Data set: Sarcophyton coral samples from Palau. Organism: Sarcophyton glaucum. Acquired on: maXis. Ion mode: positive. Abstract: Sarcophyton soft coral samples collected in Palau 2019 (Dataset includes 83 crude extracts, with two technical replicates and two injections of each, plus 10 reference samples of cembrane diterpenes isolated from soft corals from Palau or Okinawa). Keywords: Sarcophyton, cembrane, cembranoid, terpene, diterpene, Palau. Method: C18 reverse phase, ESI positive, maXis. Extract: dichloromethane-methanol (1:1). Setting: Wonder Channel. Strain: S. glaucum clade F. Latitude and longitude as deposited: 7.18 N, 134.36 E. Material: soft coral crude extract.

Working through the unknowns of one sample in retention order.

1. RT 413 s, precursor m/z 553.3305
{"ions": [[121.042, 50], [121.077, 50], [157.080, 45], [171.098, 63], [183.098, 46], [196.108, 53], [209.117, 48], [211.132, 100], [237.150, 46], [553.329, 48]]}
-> No confident match or formula.

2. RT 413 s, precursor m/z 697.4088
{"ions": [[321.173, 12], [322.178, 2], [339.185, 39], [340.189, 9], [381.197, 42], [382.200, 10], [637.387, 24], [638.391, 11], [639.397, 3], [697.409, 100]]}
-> Ion formula probably C42H58NaO7+. Another ion of the same compound would help confirm this.

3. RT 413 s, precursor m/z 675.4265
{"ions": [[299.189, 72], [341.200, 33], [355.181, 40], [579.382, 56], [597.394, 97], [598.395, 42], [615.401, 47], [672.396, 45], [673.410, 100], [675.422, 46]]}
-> Ion formula probably C42H59O7+. This scan alone may not settle the call.

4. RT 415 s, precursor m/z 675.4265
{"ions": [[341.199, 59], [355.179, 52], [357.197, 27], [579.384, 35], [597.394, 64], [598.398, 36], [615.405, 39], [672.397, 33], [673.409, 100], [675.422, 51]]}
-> Ion formula probably C42H59O7+. This scan alone may not settle the call.

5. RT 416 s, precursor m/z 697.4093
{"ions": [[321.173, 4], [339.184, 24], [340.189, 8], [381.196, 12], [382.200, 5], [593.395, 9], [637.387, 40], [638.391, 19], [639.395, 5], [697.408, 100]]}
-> Ion formula probably C42H58NaO7+. Another ion of the same compound would help confirm this.

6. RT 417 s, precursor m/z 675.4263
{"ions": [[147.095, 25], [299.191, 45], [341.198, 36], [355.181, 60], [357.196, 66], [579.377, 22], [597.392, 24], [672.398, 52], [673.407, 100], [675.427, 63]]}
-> Ion formula probably C42H59O7+. This scan alone may not settle the call. Some main peaks are unassigned, so the spectrum may be mixed.

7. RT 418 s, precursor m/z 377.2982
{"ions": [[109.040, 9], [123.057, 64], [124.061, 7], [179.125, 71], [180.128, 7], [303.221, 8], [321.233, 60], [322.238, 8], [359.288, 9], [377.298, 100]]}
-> Losses from the precursor: H2O to 359.288. By mass alone: 109.040 C5H5N2O+.

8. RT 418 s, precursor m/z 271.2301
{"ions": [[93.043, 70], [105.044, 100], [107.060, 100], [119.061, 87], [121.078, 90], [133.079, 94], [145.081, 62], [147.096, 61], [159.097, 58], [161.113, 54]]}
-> No annotation.

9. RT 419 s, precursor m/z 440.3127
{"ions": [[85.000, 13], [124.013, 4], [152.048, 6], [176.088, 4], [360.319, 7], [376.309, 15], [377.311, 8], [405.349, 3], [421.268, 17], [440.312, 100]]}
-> Unassigned.

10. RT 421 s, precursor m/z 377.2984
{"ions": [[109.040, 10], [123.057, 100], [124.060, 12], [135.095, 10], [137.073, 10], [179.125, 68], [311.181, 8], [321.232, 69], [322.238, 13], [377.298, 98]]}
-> By mass alone: 109.040 C5H5N2O+.

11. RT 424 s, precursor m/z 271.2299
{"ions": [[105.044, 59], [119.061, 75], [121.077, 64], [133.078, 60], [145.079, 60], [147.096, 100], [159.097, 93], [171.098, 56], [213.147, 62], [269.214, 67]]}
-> No confident match or formula.

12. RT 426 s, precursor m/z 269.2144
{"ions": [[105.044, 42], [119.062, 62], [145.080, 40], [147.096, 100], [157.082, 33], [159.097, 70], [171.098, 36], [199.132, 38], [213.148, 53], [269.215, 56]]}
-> No confident match or formula.

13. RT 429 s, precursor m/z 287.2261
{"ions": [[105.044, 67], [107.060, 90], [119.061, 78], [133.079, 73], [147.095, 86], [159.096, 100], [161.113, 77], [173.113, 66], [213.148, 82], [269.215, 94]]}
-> Losses from the precursor: H2O to 269.215.

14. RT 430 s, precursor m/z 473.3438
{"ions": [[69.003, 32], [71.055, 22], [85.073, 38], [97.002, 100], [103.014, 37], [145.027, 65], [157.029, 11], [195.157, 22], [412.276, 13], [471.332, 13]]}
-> No confident match or formula.

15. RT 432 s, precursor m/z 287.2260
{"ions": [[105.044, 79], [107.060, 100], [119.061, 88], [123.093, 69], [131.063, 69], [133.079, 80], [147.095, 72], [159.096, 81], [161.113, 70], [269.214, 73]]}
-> Losses from the precursor: H2O to 269.214.

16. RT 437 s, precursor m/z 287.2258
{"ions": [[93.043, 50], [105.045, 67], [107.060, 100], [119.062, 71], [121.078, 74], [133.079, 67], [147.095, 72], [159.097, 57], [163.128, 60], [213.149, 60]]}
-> Not annotated.

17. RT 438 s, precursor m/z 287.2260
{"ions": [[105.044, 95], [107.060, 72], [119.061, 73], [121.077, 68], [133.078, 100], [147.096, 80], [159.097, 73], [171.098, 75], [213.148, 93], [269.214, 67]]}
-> Losses from the precursor: H2O to 269.214.

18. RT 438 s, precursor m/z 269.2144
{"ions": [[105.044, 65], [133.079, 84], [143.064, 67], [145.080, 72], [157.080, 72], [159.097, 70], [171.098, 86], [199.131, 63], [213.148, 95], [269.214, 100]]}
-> Not annotated.

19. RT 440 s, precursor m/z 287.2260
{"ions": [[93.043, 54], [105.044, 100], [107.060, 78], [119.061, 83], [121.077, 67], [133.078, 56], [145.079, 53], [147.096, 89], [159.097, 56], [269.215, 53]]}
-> Losses from the precursor: H2O to 269.215.

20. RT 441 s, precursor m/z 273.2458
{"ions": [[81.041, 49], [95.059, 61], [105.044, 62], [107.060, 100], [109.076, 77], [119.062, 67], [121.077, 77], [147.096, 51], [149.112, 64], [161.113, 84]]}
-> Unknown.

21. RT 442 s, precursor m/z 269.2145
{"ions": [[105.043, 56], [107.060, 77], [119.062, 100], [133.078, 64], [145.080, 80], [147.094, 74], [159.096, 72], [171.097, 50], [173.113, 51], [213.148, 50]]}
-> No confident match or formula.

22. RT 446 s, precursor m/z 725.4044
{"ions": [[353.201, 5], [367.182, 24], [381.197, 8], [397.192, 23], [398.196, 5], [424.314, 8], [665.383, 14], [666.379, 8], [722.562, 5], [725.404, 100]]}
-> Losses from the precursor: C2H4O2 to 665.383.

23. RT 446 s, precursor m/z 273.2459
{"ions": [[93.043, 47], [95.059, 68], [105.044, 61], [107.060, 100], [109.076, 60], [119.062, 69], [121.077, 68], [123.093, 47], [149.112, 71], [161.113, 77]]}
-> Unassigned.

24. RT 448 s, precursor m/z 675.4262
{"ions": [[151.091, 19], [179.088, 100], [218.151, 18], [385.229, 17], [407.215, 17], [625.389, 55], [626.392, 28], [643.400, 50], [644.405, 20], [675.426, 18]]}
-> Losses from the precursor: CH4O to 643.400.

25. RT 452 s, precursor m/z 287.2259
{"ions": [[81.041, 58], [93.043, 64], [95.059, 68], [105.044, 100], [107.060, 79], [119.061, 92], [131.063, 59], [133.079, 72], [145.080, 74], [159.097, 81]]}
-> No confident match or formula.

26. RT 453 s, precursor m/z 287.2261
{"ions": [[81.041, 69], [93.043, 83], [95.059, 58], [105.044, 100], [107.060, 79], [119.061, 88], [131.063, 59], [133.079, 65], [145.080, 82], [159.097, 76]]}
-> No confident match or formula.

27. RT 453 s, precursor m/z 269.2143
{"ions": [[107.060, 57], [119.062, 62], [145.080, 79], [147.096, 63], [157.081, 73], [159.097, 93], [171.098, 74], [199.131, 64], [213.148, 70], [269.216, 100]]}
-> Unknown.

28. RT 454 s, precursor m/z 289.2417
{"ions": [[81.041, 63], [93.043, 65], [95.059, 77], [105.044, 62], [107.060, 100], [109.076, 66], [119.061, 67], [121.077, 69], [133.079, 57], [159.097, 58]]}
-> Unknown.

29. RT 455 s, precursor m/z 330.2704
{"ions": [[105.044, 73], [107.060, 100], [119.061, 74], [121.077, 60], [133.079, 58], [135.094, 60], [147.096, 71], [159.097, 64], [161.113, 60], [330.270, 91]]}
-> By mass alone: 107.060 C6H7N2+.

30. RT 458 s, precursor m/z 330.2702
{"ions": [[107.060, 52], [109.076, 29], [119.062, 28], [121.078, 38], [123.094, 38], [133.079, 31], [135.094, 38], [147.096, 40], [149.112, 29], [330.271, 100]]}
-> By mass alone: 109.076 C6H9N2+, 107.060 C6H7N2+.

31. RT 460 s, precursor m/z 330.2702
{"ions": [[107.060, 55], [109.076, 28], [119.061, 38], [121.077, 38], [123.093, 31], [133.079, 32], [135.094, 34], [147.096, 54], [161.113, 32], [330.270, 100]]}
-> By mass alone: 109.076 C6H9N2+, 107.060 C6H7N2+.

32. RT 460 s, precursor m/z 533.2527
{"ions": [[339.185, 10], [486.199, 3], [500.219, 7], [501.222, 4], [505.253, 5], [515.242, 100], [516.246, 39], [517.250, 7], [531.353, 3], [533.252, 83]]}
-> Ion formula probably C33H33N4O3+.

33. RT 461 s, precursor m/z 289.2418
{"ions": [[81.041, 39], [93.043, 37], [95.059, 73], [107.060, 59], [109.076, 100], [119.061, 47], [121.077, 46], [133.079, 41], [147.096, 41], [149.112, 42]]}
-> No confident match or formula.

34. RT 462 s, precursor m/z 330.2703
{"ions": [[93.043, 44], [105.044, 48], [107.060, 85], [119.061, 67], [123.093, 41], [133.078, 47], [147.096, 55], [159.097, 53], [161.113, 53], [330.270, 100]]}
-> By mass alone: 107.060 C6H7N2+.
